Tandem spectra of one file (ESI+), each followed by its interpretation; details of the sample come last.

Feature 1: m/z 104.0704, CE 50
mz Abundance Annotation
43.018 38
56.049 999 C3H6N+
57.033 44 C3H5O+
58.065 104 C3H8N+
61.011 613
69.033 56 C4H5O+
87.044 90 C4H7O2+
104.071 72 C4H10NO2+ precursor
What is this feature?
C4H10NO2+; most likely C4H9NO2 as [M+H]+. No structure assigned. (p = 0.86). tR 724 s.
Chance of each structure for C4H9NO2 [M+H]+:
- (3-aminooxetan-3-yl)methanol, NC1(CO)COC1 (0.11)
- none of these (0.89)

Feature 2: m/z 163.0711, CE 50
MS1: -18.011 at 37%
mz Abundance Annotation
60.019 269
60.044 999 C2H6NO+
64.092 215
75.917 301
106.050 601 C3H8NO3+
Annotation?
C5H11N2O4+; most likely C5H10N2O4 as [M+H]+. No structure assigned. (p = 0.85). tR 724 s.
Chance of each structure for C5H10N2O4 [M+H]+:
- Glycyl-serine, NCC(=O)NC(CO)C(=O)O (0.38)
- O=CN(CO)CN(C=O)CO (0.13)
- Serylglycine, NC(CO)C(=O)NCC(=O)O (0.05)
- none of these (0.44)

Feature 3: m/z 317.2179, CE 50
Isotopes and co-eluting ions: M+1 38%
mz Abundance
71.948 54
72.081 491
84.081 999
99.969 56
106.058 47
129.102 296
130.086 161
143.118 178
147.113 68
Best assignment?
Low-mass fragments fit 147.113 C6H15N2O2+, 143.118 C7H15N2O+, 130.086 C6H12NO2+, 129.102 C6H13N2O+, 84.081 C5H10N+, 72.081 C4H10N+. Possible markers: 84.081 (lysine or pipecolate immonium). tR 724 s.

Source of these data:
Sample origin: Escherichia coli
Acquired on: Thermo Orbitrap Exploris 240
Material: culture supernatant
Time: 0 h
Dose: 4x MIC
Strain: clinical isolate
Data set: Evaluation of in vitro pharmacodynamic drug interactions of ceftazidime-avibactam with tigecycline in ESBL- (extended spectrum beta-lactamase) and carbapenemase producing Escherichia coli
